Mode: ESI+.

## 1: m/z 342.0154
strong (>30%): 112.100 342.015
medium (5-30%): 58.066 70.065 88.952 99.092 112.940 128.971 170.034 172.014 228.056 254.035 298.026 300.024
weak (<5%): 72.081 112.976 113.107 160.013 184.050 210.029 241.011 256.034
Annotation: Precursor loses CO2 to 298.026. Small ions: 113.107 C6H13N2+, 99.092 C5H11N2+, 72.081 C4H10N+, 70.065 C4H8N+, 58.066 C3H8N+. Possible markers: 70.065 (proline immonium). Observed at 0.6 min.

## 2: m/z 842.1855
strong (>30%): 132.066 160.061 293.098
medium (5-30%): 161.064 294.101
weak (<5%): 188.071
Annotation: Small ions: 160.061 C6H10NO4+, 132.066 C5H10NO3+. Observed at 1.0 min.

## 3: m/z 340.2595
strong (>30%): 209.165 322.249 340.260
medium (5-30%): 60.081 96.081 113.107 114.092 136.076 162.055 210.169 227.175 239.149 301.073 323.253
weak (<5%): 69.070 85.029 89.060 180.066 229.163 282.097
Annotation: [M+H]+ of C18H33N3O3, probably O=C1CCCCCNC(=O)CCCCCNC(=O)CCCCCN1. Class: Lactams. Confidence 0.71. Observed at 2.4 min.
Peak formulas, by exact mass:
  m/z 60.081 C3H10N+
  m/z 69.070 C5H9+
  m/z 85.029 C4H5O2+
  m/z 96.081 C6H10N+
  m/z 113.107 C6H13N2+
  m/z 114.092 C6H12NO+
  m/z 136.076 C8H10NO+
  m/z 162.055 C9H8NO2+
  m/z 180.066 C9H10NO3+
  m/z 209.165 C12H21N2O+
  m/z 227.175 C12H23N2O2+
  m/z 322.249 C18H32N3O2+ (loss of H2O)
  m/z 340.260 C18H34N3O3+ (precursor)
Chance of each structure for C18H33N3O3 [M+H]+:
  O=C1CCCCCNC(=O)CCCCCNC(=O)CCCCCN1: 71%
  none of these: 29%

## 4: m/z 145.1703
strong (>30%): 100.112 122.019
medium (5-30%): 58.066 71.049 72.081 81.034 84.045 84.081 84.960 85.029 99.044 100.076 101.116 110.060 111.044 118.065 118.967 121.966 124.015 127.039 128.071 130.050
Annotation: Likely formula C8H20N2 ([M+H]+, ion C8H21N2+). Some main peaks are unassigned, so the spectrum may be mixed. Observed at 2.8 min.

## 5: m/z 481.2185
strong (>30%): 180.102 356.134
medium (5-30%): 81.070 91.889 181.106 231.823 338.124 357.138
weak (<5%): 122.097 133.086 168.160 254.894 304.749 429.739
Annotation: Candidate ion formulas, none certain: C23H33N2O9+ (59% of fragment height). Small ions: 81.070 C6H9+. Observed at 3.3 min.

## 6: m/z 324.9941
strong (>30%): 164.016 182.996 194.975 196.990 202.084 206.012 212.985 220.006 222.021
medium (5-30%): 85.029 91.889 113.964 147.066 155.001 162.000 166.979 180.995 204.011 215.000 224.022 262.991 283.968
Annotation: Reads as iron adduct ion (FeC11H13N2O4S+). Confidence 0.68. Observed at 3.5 min.

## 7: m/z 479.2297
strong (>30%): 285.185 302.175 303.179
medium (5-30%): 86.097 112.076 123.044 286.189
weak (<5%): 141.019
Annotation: Candidate ion formulas, none certain: C26H31N4O5+ (88% of fragment height). Small ions: 123.044 C7H7O2+, 112.076 C6H10NO+, 86.097 C5H12N+. Observed at 3.7 min.

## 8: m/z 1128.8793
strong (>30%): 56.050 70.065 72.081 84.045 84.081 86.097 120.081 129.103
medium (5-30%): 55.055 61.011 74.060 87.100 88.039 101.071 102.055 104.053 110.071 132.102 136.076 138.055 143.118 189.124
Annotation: Small ions: 143.118 C7H15N2O+, 138.055 C7H8NO2+, 136.076 C8H10NO+, 132.102 C6H14NO2+, 129.103 C6H13N2O+, 120.081 C8H10N+, 110.071 C5H8N3+, 102.055 C4H8NO2+, 101.071 C4H9N2O+, 88.039 C3H6NO2+, 86.097 C5H12N+, 84.081 C5H10N+, 84.045 C4H6NO+, 74.060 C3H8NO+, 72.081 C4H10N+, 70.065 C4H8N+, 56.050 C3H6N+, 55.055 C4H7+. Possible markers: 136.076 (tyrosine immonium), 120.081 (phenylalanine immonium), 110.071 (histidine immonium). Observed at 3.8 min.

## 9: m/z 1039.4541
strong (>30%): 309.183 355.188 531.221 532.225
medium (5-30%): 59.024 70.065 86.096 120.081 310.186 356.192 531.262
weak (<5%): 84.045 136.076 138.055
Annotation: Best ion formula, uncertain: C52H72NaO20+. Another ion of the same compound would help confirm this. Some main peaks are unassigned, so the spectrum may be mixed. Observed at 4.6 min.

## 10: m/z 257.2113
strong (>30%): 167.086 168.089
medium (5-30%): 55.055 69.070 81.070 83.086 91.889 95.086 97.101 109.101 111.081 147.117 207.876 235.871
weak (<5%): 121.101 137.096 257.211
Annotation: Best ion formula, uncertain: C15H29O3+. Some main peaks are unassigned, so the spectrum may be mixed. Observed at 5.1 min.

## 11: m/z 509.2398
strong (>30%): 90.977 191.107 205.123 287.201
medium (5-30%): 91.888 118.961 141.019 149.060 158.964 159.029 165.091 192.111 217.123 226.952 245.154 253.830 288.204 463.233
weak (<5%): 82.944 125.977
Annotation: Best ion formula, uncertain: C26H37O10+. Another ion of the same compound would help confirm this. Confidence 0.56. Observed at 5.7 min.
Peak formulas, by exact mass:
  m/z 141.019 C6H5O4+
  m/z 149.060 C9H9O2+
  m/z 159.029 C6H7O5+
  m/z 165.091 C10H13O2+
  m/z 191.107 C12H15O2+
  m/z 205.123 C13H17O2+
  m/z 217.123 C14H17O2+
  m/z 245.154 C16H21O2+
  m/z 287.201 C19H27O2+
  m/z 463.233 C25H35O8+ (loss of CH2O2)

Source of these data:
Species: Homo sapiens
Acquired on: Q Exactive
Study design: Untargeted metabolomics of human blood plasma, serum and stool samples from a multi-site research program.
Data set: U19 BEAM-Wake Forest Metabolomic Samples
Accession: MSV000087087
